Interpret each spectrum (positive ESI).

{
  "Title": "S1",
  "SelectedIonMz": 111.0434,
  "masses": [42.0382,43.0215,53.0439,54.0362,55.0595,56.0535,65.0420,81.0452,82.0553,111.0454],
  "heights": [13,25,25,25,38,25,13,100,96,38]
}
Best ion formula, uncertain: C6H7O2+. Another ion of the same compound would help confirm this. Much of the strong signal is not assigned to this ion. Observed at 3.6 min.

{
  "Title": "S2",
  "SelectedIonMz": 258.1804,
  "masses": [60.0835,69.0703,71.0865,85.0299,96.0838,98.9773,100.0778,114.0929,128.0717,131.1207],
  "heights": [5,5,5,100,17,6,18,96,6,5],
  "ion": ["","C5H9+","C5H11+","C4H5O2+","","","C5H10NO+","C6H12NO+","C6H10NO2+",""]
}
Likely formula C12H23N3O3 ([M+H]+, ion C12H24N3O3+). Observed at 3.6 min.

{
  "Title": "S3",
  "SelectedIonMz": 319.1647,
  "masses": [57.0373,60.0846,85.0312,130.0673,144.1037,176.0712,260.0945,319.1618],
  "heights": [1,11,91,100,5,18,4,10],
  "ion": ["","","","C9H8N+","C7H14NO2+","C10H10NO2+","",""]
}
[M+H]+ of C17H22N2O4; best candidate, uncertain: C[N+](C)(C)CC(CC(=O)[O-])OC(=O)Cc1c[nH]c2ccccc12. Class: Indoles and derivatives. Observed at 3.6 min.
Structure candidates for C17H22N2O4 [M+H]+, most likely first: C[N+](C)(C)CC(CC(=O)[O-])OC(=O)Cc1c[nH]c2ccccc12, p=0.63; something else, p=0.37

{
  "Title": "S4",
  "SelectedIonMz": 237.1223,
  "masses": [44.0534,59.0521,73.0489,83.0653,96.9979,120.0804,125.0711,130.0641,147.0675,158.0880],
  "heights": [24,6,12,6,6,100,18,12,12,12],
  "ion": ["","","","","","C8H10N+","C6H9N2O+","","",""]
}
Likely formula C12H16N2O3 ([M+H]+, ion C12H17N2O3+). Class: Carboxylic acids and derivatives. Observed at 3.6 min.
Structure candidates for C12H16N2O3 [M+H]+, most likely first: Ala-phe, CC(N)C(=O)NC(Cc1ccccc1)C(=O)O, p=0.14; beta-Ala-Phe, NCCC(=O)NC(Cc1ccccc1)C(=O)O, p=0.06; something else, p=0.80

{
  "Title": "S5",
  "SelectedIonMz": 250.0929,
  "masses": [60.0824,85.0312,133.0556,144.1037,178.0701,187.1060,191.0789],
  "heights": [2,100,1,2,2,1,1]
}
Composition C10H12N5O3+; not identified further. Another ion of the same compound would help confirm this. Much of the strong signal is not assigned to this ion. Observed at 3.6 min.

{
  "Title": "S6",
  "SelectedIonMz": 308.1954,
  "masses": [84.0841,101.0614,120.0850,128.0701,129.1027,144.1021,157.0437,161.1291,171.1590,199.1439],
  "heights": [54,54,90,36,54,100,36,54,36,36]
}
Unknown. Observed at 3.6 min.

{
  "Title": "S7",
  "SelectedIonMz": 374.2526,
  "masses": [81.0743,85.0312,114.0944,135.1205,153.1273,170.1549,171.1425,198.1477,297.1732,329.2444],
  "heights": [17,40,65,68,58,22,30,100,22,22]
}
Unknown. Observed at 3.6 min.

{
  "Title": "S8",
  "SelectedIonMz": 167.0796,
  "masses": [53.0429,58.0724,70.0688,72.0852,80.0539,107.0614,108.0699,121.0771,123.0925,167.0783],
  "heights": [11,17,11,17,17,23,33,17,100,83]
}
Not annotated. Observed at 3.7 min.

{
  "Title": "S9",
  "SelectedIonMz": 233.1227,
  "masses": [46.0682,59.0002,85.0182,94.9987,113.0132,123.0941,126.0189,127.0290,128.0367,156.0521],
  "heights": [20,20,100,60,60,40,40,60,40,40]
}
Not annotated. Observed at 3.7 min.

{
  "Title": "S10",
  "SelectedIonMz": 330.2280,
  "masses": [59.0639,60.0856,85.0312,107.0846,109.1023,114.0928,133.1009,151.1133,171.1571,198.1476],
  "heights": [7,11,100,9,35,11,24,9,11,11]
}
Composition C17H32NO5+; not identified further. Much of the strong signal is not assigned to this ion. Observed at 3.7 min.

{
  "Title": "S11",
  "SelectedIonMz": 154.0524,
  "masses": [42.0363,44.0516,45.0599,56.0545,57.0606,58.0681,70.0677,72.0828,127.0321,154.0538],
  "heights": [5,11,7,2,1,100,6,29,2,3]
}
Likely formula C4H11NO3S ([M+H]+, ion C4H12NO3S+). Much of the strong signal is not assigned to this ion. Observed at 3.7 min.

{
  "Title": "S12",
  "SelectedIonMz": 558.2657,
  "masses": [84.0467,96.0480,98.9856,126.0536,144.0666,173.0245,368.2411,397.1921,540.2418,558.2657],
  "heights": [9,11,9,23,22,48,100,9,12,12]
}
Ranked ion formulas (unconfirmed): C28H41NNaO9+ (score 0.15, explains 76%). Observed at 3.7 min.

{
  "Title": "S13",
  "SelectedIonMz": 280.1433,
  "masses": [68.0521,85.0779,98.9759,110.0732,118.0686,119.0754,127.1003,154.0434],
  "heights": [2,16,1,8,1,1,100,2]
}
Ranked ion formulas (unconfirmed): C17H18N3O+ (score 0.89, explains 85%). Top candidate: [M+H]+ of C17H17N3O. Low-mass fragments fit 85.0779 C4H9N2+. Observed at 3.7 min.

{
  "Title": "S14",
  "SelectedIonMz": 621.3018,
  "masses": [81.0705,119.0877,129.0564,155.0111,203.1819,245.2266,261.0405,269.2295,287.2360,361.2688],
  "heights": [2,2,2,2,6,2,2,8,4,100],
  "ion": ["","","","","C15H23+","","","C20H29+","",""]
}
Probably LPI 20:4, C29H49O12P, as [M+H]+. Observed at 3.7 min.

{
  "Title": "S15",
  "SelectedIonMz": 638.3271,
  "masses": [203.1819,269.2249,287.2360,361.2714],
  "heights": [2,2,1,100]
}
A weak lead: LPI 20:4, C29H49O12P, [M+NH4]+. Observed at 3.7 min.

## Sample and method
Source: Haliotis discus hannai
MS platform: ABI Sciex 5600 TripleTOF
This injection: method: positive ion mode, HILIC; treatment: 31 °C acute heat for 3 hours; material: hepatopancreas; acclimation: 30 °C for 62 days; heat exposure: group H exposure to 31°C for 3hours; chromatography: HILIC; Acquity UPLC BEH Amide (100 x 2.1mm, 1.7µm)
Dataset: Metabolomics Adaptation of Juvenile Pacific Abalone Haliotis discus hannai to Heat Stress
Accession: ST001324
